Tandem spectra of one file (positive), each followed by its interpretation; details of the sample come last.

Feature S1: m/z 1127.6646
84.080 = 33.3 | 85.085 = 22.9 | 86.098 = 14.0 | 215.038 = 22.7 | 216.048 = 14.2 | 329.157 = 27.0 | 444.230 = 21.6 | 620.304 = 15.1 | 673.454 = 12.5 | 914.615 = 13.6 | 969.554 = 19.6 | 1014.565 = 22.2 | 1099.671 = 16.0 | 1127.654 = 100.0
Mass differences fit CO to 1099.671. By mass alone: 84.080 C5H10N+. Often a marker: 84.080 (lysine or pipecolate immonium); isomers are possible. No formula scored well. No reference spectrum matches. Retention time: 2.2 min.

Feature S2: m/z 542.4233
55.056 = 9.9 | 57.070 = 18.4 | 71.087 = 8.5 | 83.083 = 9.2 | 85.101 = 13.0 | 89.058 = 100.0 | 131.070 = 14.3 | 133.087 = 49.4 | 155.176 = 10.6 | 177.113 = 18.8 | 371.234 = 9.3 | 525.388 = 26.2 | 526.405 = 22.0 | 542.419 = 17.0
Ion C27H60NO9+, likely [M+NH4]+ of C27H56O9; structure open. Retention time: 2.5 min.
Peak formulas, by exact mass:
  57.070: C4H9+
  71.087: C5H11+
  85.101: C6H13+
  89.058: C4H9O2+
  131.070: C6H11O3+
  133.087: C6H13O3+
  177.113: C8H17O4+
  542.419: C27H60NO9+ (precursor)
Structure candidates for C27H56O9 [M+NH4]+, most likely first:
  CCCCCCCCCCCOCCOCCOCCOCCOCCOCCOCCOCCO: 38%
  CCCCCCCCCCCCOCOCCOCCOCCOCCOCCOCCOCCO: 17%
  CCCCCCOCCOCCOCCOCCOCCOCCOCCOCCOCCCCC: 4%
  something else: 41%

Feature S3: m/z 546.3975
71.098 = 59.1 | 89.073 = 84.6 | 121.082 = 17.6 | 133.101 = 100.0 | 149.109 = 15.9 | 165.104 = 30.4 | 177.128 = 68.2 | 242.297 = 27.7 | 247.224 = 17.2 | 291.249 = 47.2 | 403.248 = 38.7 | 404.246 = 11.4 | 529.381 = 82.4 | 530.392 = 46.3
Composition C29H56NO8+; not identified further. A better scan would help confirm this. Much of the strong signal is not assigned to this ion. Retention time: 2.6 min.

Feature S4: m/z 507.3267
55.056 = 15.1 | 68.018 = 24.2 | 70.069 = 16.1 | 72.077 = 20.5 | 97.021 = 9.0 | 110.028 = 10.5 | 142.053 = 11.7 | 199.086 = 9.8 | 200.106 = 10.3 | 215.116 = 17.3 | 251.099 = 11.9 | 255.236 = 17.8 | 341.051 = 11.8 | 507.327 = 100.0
Best ion formula, uncertain: C27H48NaO7+. Another ion of the same compound would help confirm this. Much of the strong signal is not assigned to this ion. Retention time: 2.6 min.

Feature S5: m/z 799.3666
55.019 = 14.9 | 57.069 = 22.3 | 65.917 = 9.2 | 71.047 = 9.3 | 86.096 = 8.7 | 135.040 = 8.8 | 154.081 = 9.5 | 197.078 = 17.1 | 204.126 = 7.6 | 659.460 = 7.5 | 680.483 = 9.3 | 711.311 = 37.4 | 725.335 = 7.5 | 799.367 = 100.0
By mass alone: 86.096 C5H12N+, 57.069 C4H9+. Often a marker: 86.096 (leucine or isoleucine immonium); isomers are possible. No formula scored well. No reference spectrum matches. Retention time: 2.7 min.

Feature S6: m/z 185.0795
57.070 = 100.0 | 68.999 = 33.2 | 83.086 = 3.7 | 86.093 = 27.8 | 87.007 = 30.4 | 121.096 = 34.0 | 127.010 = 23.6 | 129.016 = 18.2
Composition C9H13O4+; not identified further. A better scan would help confirm this. Retention time: 2.7 min.
Peak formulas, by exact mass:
  57.070: C4H9+
  87.007: C3H3O3+ loss of C6H10O
  129.016: C5H5O4+ loss of C4H8

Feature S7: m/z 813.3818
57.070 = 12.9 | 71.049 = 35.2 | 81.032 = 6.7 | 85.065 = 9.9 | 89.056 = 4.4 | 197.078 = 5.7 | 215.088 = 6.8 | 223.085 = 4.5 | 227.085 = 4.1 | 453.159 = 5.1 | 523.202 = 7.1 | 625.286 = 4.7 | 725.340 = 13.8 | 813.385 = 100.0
By mass alone: 57.070 C4H9+. No formula scored well. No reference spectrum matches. Retention time: 2.7 min.

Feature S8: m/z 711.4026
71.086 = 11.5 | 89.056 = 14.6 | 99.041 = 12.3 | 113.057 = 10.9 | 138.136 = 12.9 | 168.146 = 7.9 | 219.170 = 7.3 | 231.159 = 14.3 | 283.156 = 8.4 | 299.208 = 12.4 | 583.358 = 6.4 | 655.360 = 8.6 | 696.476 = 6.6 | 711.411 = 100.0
By mass alone: 71.086 C5H11+. No formula scored well. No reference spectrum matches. Retention time: 2.7 min.

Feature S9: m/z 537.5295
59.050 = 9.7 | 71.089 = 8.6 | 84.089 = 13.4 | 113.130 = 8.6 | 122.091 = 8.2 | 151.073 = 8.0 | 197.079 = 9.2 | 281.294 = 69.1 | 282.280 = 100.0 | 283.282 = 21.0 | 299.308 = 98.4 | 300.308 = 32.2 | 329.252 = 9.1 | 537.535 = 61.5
Ion C34H69N2O2+, likely [M+H]+ of C34H68N2O2; structure open. A better scan would help confirm this. Retention time: 2.8 min.
Peak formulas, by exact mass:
  59.050: C3H7O+
  151.073: C9H11O2+
  281.294: C18H37N2+
  282.280: C18H36NO+
  299.308: C18H39N2O+
  537.535: C34H69N2O2+ (precursor)
Structure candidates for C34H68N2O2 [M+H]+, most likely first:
  N-[2-(hexadecanoylamino)ethyl]hexadecanamide, CCCCCCCCCCCCCCCC(=O)NCCNC(=O)CCCCCCCCCCCCCCC: 45%
  something else: 55%

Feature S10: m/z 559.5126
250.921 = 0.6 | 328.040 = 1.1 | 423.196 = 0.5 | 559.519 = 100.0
Composition C34H68N2NaO2+; not identified further. Another ion of the same compound would help confirm this. Retention time: 2.8 min.

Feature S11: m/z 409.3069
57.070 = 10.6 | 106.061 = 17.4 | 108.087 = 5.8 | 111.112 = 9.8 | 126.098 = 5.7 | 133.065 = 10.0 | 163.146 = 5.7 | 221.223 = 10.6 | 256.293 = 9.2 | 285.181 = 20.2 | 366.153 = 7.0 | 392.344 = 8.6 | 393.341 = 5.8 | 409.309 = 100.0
By mass alone: 57.070 C4H9+. No formula scored well. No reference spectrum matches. Retention time: 2.9 min.

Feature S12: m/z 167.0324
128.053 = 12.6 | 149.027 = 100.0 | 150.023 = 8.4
Best ion formula, uncertain: C8H7O4+. Much of the strong signal is not assigned to this ion. Retention time: 3.1 min.

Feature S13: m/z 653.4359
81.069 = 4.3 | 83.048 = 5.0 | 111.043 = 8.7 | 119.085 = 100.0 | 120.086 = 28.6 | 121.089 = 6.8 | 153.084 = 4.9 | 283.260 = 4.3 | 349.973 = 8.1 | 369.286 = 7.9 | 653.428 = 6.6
Best ion formula, uncertain: C40H61O7+. Another ion of the same compound would help confirm this. Retention time: 3.2 min.
Peak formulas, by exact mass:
  81.069: C6H9+
  83.048: C5H7O+
  111.043: C6H7O2+
  119.085: C9H11+
  283.260: C18H35O2+

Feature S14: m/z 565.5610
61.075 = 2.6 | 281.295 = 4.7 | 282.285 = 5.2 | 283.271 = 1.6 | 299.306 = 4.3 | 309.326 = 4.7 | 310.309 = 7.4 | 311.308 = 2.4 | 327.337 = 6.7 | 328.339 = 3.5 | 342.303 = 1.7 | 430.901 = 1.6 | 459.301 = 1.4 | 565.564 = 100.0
Tentatively N-[2-(hexadecanoylamino)ethyl]octadecanamide, CCCCCCCCCCCCCCCCCC(=O)NCCNC(=O)CCCCCCCCCCCCCCC or a related isomer (C36H72N2O2, [M+H]+). A better scan would help confirm this. Retention time: 3.3 min.
Peak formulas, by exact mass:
  61.075: C2H9N2+
  281.295: C18H37N2+
  283.271: C17H35N2O+
  299.306: C18H39N2O+
  309.326: C20H41N2+
  310.309: C20H40NO+
  327.337: C20H43N2O+
  565.564: C36H73N2O2+ (precursor)
Structure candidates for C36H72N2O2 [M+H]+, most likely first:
  N-[2-(hexadecanoylamino)ethyl]octadecanamide, CCCCCCCCCCCCCCCCCC(=O)NCCNC(=O)CCCCCCCCCCCCCCC: 65%
  something else: 35%

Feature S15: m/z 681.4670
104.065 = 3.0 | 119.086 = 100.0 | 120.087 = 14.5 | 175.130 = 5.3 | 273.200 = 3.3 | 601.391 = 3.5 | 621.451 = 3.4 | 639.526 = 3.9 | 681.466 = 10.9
Best ion formula, uncertain: C35H70O10P+. Retention time: 3.4 min.
Peak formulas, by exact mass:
  119.086: C9H11+
  681.466: C35H70O10P+ (precursor)

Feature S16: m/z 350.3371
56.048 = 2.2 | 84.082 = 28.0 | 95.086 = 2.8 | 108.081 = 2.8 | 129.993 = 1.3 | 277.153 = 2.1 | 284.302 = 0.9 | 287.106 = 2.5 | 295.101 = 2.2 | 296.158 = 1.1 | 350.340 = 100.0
By mass alone: 108.081 C7H10N+, 95.086 C7H11+, 84.082 C5H10N+, 56.048 C3H6N+. Often a marker: 84.082 (lysine or pipecolate immonium); isomers are possible. Candidate ion formulas, none certain: C23H44NO+ (score 0.44, explains 56%). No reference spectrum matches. Retention time: 3.4 min.

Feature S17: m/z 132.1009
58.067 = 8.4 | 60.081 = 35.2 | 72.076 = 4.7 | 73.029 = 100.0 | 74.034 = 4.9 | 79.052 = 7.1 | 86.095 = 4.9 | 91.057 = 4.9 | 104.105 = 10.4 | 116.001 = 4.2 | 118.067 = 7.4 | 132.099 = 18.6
Composition C6H14NO2+; not identified further. A better scan would help confirm this. Retention time: 3.6 min.
Peak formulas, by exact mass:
  60.081: C3H10N+ loss of C3H4O2
  73.029: C3H5O2+ loss of C3H9N
  86.095: C5H12N+ loss of CH2O2
Structure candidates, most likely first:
  2-formyloxyethyl(trimethyl)azanium, C[N+](C)(C)CCOC=O as [M]+: 17%
  Beta-alanine betaine, C[N+](C)(C)CCC(=O)[O-] as [M+H]+: 4%
  something else: 79%

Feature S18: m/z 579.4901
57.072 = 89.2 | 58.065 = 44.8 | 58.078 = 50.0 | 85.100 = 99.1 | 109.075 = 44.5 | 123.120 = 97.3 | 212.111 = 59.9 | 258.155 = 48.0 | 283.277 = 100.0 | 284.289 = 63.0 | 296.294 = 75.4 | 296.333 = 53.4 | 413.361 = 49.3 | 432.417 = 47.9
By mass alone: 85.100 C6H13+, 58.065 C3H8N+. No formula scored well. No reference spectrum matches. Retention time: 3.9 min.

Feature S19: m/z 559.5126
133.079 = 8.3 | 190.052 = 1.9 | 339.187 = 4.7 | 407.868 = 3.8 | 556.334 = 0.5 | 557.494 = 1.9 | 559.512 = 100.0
Composition C34H68N2NaO2+; not identified further. Another ion of the same compound would help confirm this. Retention time: 4.0 min.

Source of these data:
Sample origin: Antarctic bacteria
MS platform: Agilent QTOF
Preparation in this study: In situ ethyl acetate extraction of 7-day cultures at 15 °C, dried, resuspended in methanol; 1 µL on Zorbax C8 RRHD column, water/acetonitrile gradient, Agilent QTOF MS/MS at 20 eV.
Run details: medium: CGA; treatment: sodium nitroprusside (SNP)
Project: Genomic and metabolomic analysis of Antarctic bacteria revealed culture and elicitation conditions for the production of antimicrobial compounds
Keywords: Metabolome, Antarctic, Bacteria
MassIVE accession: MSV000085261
